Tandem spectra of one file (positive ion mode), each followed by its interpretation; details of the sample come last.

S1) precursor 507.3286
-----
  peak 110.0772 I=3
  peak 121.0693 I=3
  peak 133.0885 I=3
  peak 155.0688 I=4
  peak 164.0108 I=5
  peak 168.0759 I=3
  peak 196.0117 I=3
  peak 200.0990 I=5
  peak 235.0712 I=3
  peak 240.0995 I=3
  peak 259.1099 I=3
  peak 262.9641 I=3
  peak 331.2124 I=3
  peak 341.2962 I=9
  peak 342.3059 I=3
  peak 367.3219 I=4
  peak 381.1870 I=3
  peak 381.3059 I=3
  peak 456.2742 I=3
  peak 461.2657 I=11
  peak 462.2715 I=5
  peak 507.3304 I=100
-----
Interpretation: Ion formula probably C27H48NaO7+. This ion alone may not settle the call. Eluted at 7.2 min.

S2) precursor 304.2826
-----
  peak 88.0769 I=6
  peak 116.0709 I=6 <C5H10NO2+ (loss of C12H28O)>
  peak 118.0855 I=19 <C5H12NO2+ (loss of C12H26O)>
  peak 122.0800 I=10 <C4H12NO3+ (loss of C13H26)>
  peak 154.9400 I=3
  peak 256.2617 I=100 <C16H34NO+ (loss of CH4O2)>
  peak 257.2641 I=20
  peak 258.2677 I=6
  peak 286.2705 I=7
  peak 304.2810 I=11 <C17H38NO3+ (precursor)>
-----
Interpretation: Ion formula probably C17H38NO3+. A better scan would help confirm this. Confidence 0.87. Eluted at 6.1 min.

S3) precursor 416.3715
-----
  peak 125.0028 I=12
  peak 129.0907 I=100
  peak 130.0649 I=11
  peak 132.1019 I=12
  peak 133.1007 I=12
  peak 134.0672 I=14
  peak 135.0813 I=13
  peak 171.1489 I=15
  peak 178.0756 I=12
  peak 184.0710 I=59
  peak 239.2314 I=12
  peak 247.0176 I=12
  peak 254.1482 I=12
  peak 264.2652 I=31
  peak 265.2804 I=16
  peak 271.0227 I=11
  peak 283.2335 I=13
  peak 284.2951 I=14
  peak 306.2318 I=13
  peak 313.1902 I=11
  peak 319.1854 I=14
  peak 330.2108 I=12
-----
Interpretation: Fragments with one fitting formula: 133.1007 C10H13+, 132.1019 C6H14NO2+, 130.0649 C9H8N+. Formula: undetermined. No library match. Eluted at 7.6 min.

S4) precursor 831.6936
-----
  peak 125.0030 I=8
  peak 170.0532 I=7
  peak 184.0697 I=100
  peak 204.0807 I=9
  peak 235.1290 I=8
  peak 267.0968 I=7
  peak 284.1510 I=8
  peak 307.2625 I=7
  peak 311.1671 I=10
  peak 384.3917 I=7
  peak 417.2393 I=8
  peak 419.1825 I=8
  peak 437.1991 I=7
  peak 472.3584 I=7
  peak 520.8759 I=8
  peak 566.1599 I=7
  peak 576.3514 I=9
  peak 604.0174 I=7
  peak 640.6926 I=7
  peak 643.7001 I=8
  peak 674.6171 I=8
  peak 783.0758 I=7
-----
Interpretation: Ion formula probably C47H96N2O7P+. A better scan would help confirm this. Eluted at 5.6 min.

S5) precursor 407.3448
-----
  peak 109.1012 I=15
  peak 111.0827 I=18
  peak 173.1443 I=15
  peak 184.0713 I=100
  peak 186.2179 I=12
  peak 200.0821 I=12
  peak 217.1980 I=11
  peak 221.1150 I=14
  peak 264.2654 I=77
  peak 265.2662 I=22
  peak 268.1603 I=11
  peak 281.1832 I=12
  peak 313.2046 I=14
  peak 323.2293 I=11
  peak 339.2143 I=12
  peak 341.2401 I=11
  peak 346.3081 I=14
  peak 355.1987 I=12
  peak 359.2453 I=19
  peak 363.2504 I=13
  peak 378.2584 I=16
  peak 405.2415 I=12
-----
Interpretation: Fragments with one fitting formula: 109.1012 C8H13+. Formula: undetermined. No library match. Eluted at 7.4 min.

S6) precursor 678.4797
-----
  peak 120.0544 I=10
  peak 121.0639 I=9 <C8H9O+>
  peak 128.8324 I=10
  peak 131.0704 I=22 <C6H11O3+>
  peak 132.0724 I=13
  peak 133.0852 I=100 <C6H13O3+>
  peak 134.0876 I=26
  peak 165.0881 I=16
  peak 167.1164 I=10
  peak 177.1101 I=45
  peak 191.1067 I=11 <C12H15O2+>
  peak 247.2032 I=18 <C17H27O+>
  peak 253.1377 I=12
  peak 255.1540 I=13
  peak 273.2243 I=10
  peak 291.2310 I=70 <C19H31O2+>
  peak 292.2298 I=16
  peak 317.2479 I=14 <C21H33O2+>
  peak 335.1251 I=16
  peak 335.2601 I=21 <C24H33N+•>
  peak 403.2643 I=10
  peak 537.4871 I=9 <C34H65O4+ (loss of CH3NO7)>
-----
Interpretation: Ion formula probably C35H68NO11+. A better scan would help confirm this. Confidence 0.66. Eluted at 7.2 min.

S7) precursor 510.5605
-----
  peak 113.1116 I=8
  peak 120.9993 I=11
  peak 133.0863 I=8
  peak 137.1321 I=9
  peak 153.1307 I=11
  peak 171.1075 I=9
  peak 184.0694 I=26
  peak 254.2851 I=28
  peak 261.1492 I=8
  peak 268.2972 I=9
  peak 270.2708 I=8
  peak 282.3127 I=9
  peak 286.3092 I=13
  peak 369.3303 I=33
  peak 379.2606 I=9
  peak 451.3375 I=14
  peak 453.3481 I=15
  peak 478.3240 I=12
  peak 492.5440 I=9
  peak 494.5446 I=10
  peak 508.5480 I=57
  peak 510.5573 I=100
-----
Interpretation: Fragments with one fitting formula: 137.1321 C10H17+, 133.0863 C6H13O3+. Formula: undetermined. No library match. Eluted at 7.9 min.

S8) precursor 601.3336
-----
  peak 109.0949 I=9
  peak 111.1161 I=11 <C8H15+>
  peak 135.1119 I=9
  peak 137.1180 I=9
  peak 153.1257 I=9 <C10H17O+>
  peak 155.0074 I=40
  peak 162.1322 I=13
  peak 225.0222 I=9 <C6H9O9+>
  peak 235.2571 I=9
  peak 264.2400 I=9
  peak 280.1207 I=9
  peak 298.0907 I=10
  peak 305.2074 I=19
  peak 321.2398 I=17 <C20H33O3+>
  peak 335.0797 I=11
  peak 336.1436 I=10
  peak 341.3043 I=100 <C21H41O3+>
  peak 341.3515 I=10
  peak 342.3057 I=38
  peak 365.1305 I=12
  peak 429.3196 I=17 <C24H45O6+ (loss of C3H9O6P)>
  peak 560.3191 I=9
-----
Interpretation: Tentatively the lipid LPI 18:0 (C27H53O12P, [M+H]+). A better scan would help confirm this. Confidence 0.56. Eluted at 7.0 min.

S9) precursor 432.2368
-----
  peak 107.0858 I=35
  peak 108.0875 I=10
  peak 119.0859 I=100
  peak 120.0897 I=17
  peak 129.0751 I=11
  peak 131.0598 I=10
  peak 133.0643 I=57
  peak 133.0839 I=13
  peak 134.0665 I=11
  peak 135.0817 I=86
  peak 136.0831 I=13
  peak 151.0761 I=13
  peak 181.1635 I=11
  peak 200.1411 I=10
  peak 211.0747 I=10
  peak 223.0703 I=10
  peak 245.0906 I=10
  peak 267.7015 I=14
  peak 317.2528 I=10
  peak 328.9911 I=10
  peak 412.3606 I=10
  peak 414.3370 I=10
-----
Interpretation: Ion formula probably C24H34NO6+. Eluted at 6.1 min.

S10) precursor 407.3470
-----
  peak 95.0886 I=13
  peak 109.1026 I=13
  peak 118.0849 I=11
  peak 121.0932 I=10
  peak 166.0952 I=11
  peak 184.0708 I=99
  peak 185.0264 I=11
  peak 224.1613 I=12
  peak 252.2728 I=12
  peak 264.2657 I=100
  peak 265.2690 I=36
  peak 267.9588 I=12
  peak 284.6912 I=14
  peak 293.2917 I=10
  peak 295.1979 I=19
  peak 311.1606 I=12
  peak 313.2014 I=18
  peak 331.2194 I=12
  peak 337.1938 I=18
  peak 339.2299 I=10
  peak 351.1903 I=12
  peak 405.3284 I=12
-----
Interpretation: Fragments with one fitting formula: 118.0849 C5H12NO2+. Formula: undetermined. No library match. Eluted at 7.7 min.

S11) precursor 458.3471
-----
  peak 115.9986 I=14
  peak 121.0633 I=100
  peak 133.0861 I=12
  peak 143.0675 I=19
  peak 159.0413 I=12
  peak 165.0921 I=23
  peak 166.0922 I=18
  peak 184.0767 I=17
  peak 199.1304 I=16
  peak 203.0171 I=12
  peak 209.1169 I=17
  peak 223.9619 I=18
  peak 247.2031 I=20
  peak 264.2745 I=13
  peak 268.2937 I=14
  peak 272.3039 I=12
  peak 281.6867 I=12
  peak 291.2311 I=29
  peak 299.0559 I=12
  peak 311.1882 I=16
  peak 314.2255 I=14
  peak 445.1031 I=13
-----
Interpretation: Ion formula probably C25H48NO6+. A better scan would help confirm this. Much of the strong signal is not assigned to this ion. Eluted at 7.3 min.

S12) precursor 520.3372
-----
  peak 103.1225 I=13
  peak 106.0621 I=11
  peak 123.1186 I=13
  peak 129.0535 I=12 <C6H9O3+>
  peak 139.1108 I=10 <C9H15O+>
  peak 151.1005 I=10
  peak 159.0864 I=12
  peak 164.9260 I=12
  peak 176.0652 I=13
  peak 184.0729 I=100
  peak 225.0908 I=12 <C15H13O2+>
  peak 239.2315 I=11
  peak 293.1993 I=12 <C17H27NO3+•>
  peak 303.2301 I=12
  peak 320.0277 I=10
  peak 323.3150 I=11
  peak 331.2159 I=15
  peak 344.1804 I=10 <C13H31NO7P+ (loss of C13H20)>
  peak 418.1656 I=12
  peak 446.7739 I=15
  peak 486.1890 I=12
  peak 510.2190 I=12
-----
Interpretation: Ion formula probably C26H51NO7P+. Class: Glycerophospholipids. Confidence 0.88. Eluted at 5.7 min.

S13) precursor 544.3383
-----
  peak 54.9740 I=9
  peak 119.0854 I=15 <C9H11+>
  peak 128.0909 I=9
  peak 133.0847 I=11
  peak 135.0777 I=8
  peak 140.0784 I=8
  peak 146.9794 I=23
  peak 184.0712 I=100
  peak 185.0768 I=9
  peak 195.0052 I=8 <C5H8O6P+>
  peak 265.3321 I=10
  peak 302.1128 I=9 <C13H21NO5P+>
  peak 307.1577 I=8
  peak 310.2733 I=8 <C19H36NO2+>
  peak 325.2551 I=9
  peak 337.2735 I=11 <C21H37O3+>
  peak 339.2818 I=13
  peak 340.3039 I=9
  peak 360.2516 I=9 <C22H34NO3+ (loss of C6H17O4P)>
  peak 441.2526 I=10 <C27H38O3P+ (loss of CH13NO4)>
  peak 459.2442 I=12
  peak 499.1833 I=9
-----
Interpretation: Ion formula probably C28H51NO7P+. Class: Glycerophospholipids. Confidence 0.84. Eluted at 6.2 min.

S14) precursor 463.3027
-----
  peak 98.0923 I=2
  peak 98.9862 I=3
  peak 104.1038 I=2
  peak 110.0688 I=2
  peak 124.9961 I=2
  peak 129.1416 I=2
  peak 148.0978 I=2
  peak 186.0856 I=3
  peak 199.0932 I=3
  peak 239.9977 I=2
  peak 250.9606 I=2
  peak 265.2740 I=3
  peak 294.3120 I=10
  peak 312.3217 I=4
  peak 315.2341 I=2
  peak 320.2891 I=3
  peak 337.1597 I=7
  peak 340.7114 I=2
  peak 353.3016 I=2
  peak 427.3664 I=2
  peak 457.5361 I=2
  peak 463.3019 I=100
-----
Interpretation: Formula: undetermined. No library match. Eluted at 7.3 min.

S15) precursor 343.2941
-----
  peak 95.0837 I=9
  peak 109.0658 I=10
  peak 115.1459 I=9
  peak 117.0694 I=9 <C9H9+>
  peak 118.0674 I=10
  peak 121.0692 I=11
  peak 125.0294 I=9
  peak 136.1235 I=8
  peak 147.1147 I=8
  peak 154.9736 I=8
  peak 158.9033 I=10
  peak 163.0690 I=11
  peak 170.8551 I=10
  peak 174.9906 I=10
  peak 183.1749 I=13 <C12H23O+ (loss of C7H16N2O2)>
  peak 183.2053 I=10
  peak 223.0850 I=10
  peak 240.2297 I=100 <C15H30NO+ (loss of C4H9NO2)>
  peak 241.2310 I=26
  peak 245.0686 I=10
  peak 264.2614 I=12
  peak 319.1497 I=9
-----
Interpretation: Ion formula probably C19H39N2O3+. Confidence 0.90. Eluted at 5.7 min.

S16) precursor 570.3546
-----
  peak 98.0608 I=12 <C5H8NO+>
  peak 104.1087 I=19
  peak 109.0285 I=11 <C6H5O2+>
  peak 121.0714 I=11
  peak 160.0708 I=9
  peak 160.0884 I=10
  peak 170.9150 I=11
  peak 178.1181 I=11
  peak 184.0719 I=100
  peak 258.1089 I=10 <C8H21NO6P+>
  peak 264.2648 I=13
  peak 270.0289 I=11
  peak 273.3022 I=11
  peak 285.0599 I=10
  peak 300.1605 I=11
  peak 300.2893 I=10 <C18H38NO2+>
  peak 321.2529 I=13 <C17H38O3P+>
  peak 329.1534 I=10
  peak 339.2957 I=15
  peak 384.7466 I=16
  peak 389.0909 I=14
  peak 570.3514 I=18 <C30H53NO7P+ (precursor)>
-----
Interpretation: Tentatively the lipid LPC 22:5 (C30H52NO7P, [M+H]+). Confidence 0.58. Eluted at 6.8 min.

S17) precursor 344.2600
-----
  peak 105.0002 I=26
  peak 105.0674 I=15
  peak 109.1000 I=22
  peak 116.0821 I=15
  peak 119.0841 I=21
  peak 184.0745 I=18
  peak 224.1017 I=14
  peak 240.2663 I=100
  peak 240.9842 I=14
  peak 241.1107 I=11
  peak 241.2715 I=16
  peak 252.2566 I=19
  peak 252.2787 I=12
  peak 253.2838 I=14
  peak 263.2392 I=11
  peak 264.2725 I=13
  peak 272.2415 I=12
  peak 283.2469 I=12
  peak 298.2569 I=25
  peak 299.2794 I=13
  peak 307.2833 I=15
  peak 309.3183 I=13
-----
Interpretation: Losses from the precursor: CH2O2 to 298.2569. Ranked ion formulas (unconfirmed): C19H38NO2S+ (score 0.20, explains 56%). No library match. Eluted at 7.6 min.

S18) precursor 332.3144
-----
  peak 104.0690 I=6
  peak 118.0871 I=9
  peak 119.0891 I=6
  peak 120.0935 I=5
  peak 122.0803 I=9 <C4H12NO3+>
  peak 136.9272 I=8
  peak 172.9507 I=5
  peak 189.1044 I=5
  peak 210.1831 I=5
  peak 240.1579 I=6
  peak 240.2628 I=7
  peak 251.0960 I=5
  peak 264.2551 I=6
  peak 270.2737 I=7
  peak 270.3188 I=6
  peak 271.2814 I=6
  peak 284.2924 I=100 <C18H38NO+ (loss of CH4O2)>
  peak 285.2944 I=27
  peak 286.2917 I=8
  peak 296.2949 I=6 <C19H38NO+ (loss of 2 H2O)>
  peak 314.3050 I=15 <C19H40NO2+ (loss of H2O)>
  peak 332.3152 I=27 <C19H42NO3+ (precursor)>
-----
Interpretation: Ion formula probably C19H42NO3+. Confidence 0.84. Eluted at 6.7 min.

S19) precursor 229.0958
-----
  peak 107.0502 I=7
  peak 115.0528 I=43 <C9H7+ (loss of C4H6N2O2)>
  peak 116.0634 I=8
  peak 118.0652 I=10 <C8H8N+ (loss of C5H5NO2)>
  peak 123.0744 I=5
  peak 141.0612 I=8
  peak 142.0648 I=29 <C10H8N+ (loss of C3H5NO2)>
  peak 143.0667 I=9
  peak 144.0804 I=6 <C10H10N+ (loss of C3H3NO2)>
  peak 147.0689 I=5
  peak 154.0641 I=8 <C11H8N+ (loss of C2H5NO2)>
  peak 156.9124 I=6
  peak 157.0843 I=5
  peak 164.0132 I=7
  peak 166.0716 I=9
  peak 167.0576 I=8
  peak 168.0627 I=12
  peak 181.0751 I=5 <C12H9N2+ (loss of CH4O2)>
  peak 182.0796 I=6
  peak 183.0900 I=100 <C12H11N2+ (loss of CH2O2)>
  peak 184.0906 I=23
  peak 210.0995 I=6
-----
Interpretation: Ion C13H13N2O2+, likely [M+H]+ of C13H12N2O2; structure open. A better scan would help confirm this. Confidence 0.77. Eluted at 3.6 min.

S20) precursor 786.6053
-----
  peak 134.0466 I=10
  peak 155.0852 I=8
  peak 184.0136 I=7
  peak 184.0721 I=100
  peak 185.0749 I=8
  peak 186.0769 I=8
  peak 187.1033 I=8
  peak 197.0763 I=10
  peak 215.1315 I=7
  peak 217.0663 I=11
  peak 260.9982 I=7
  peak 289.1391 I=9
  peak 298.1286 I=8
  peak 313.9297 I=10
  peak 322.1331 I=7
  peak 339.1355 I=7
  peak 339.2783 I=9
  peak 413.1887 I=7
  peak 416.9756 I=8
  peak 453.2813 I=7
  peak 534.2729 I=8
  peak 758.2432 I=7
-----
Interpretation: Fragments with one fitting formula: 155.0852 C12H11+. Formula: undetermined. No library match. Eluted at 5.1 min.

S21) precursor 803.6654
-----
  peak 184.0711 I=100
  peak 185.0704 I=31 <C11H9N2O+>
  peak 264.2939 I=7
  peak 311.2830 I=8
  peak 339.1940 I=12
  peak 359.0531 I=8
  peak 388.2013 I=8
  peak 390.3036 I=9
  peak 393.2704 I=9
  peak 437.1992 I=7
  peak 465.3337 I=8 <C24H50O6P+>
  peak 473.2144 I=7
  peak 476.2854 I=9
  peak 477.4575 I=8
  peak 486.2680 I=7
  peak 528.1788 I=7
  peak 642.7373 I=7
  peak 644.9214 I=7
  peak 717.0833 I=8
  peak 759.2450 I=7
  peak 769.2415 I=7
  peak 803.6559 I=8 <C45H92N2O7P+ (precursor)>
-----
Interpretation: Ion formula probably C45H92N2O7P+. A better scan would help confirm this. Confidence 0.74. Eluted at 6.6 min.

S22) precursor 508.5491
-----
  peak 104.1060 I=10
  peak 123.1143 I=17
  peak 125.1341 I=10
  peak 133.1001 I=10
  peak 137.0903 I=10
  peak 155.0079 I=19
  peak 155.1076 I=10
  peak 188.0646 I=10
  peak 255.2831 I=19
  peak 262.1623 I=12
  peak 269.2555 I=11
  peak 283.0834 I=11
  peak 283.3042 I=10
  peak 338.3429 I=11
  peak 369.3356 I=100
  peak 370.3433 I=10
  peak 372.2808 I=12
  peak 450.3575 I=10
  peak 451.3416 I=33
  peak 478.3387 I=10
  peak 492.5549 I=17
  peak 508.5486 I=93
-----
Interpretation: Fragments with one fitting formula: 133.1001 C10H13+, 104.1060 C5H14NO+. Formula: undetermined. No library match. Eluted at 7.9 min.

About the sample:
Source: Homo sapiens
Mass spectrometer: maXis
Sample metadata: clinical group: cystic fibrosis; dose: pH 6; material: cystic fibrosis sputum; treatment: culture in medium at set pH
Data set: WinCF pH Experiment Dec 2015
Accession: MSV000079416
